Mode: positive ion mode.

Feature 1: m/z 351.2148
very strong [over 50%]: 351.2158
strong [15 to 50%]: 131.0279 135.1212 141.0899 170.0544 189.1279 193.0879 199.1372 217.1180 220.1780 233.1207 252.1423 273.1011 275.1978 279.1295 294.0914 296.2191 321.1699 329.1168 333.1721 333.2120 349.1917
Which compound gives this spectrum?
Best ion formula, uncertain: C18H32NaO5+. Another ion of the same compound would help confirm this. Some main peaks are unassigned, so the spectrum may be mixed. Eluted at 4.6 min.

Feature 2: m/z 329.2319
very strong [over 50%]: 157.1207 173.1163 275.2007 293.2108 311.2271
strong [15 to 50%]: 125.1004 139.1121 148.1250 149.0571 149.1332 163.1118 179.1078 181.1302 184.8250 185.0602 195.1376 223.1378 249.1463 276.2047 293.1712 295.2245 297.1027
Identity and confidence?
Best ion formula, uncertain: C18H33O5+. Some main peaks are unassigned, so the spectrum may be mixed. Eluted at 4.6 min.

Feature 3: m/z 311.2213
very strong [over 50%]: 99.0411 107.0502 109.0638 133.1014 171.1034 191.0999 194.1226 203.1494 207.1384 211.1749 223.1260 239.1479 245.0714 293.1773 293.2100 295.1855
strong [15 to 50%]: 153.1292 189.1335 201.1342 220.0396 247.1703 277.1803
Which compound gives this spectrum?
Precursor loses H2O to 293.2100. Small ions: 133.1014 C10H13+. Formula: undetermined. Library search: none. Eluted at 4.5 min.

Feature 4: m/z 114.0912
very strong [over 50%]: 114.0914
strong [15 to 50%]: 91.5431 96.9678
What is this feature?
Composition C6H12NO+; not identified further. A better scan would help confirm this. Eluted at 4.7 min.

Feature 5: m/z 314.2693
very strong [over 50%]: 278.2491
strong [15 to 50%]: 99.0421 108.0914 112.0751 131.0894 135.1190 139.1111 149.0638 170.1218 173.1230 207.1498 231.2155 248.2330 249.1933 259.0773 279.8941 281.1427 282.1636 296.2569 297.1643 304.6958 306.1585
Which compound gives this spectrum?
Composition C18H36NO3+; not identified further. Some main peaks are unassigned, so the spectrum may be mixed. Eluted at 4.7 min.

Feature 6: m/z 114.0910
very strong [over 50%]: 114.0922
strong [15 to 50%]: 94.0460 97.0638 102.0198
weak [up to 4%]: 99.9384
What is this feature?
Composition C6H12NO+; not identified further. A better scan would help confirm this. Eluted at 4.6 min.

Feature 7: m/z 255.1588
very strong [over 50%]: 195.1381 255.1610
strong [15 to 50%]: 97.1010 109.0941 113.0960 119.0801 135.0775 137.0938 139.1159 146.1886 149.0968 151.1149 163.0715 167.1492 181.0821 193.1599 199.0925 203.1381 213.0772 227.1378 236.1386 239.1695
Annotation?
Precursor loses C2H4O2 to 195.1381. Small ions: 113.0960 C7H13O+, 97.1010 C7H13+. Formula: undetermined. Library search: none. Eluted at 4.6 min.

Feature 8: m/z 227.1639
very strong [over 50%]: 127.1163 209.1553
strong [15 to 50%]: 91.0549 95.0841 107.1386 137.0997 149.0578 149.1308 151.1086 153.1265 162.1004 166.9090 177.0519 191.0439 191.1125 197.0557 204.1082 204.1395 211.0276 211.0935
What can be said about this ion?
Composition C13H23O3+; not identified further. A better scan would help confirm this. Some main peaks are unassigned, so the spectrum may be mixed. Eluted at 4.6 min.

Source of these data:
Organism: Homo sapiens
MS platform: maXis
Sample metadata: material: skin swab; extract: ethanol-water (1:1); method: C18 reverse phase, ESI positive, maXis; clinical group: healthy
Title: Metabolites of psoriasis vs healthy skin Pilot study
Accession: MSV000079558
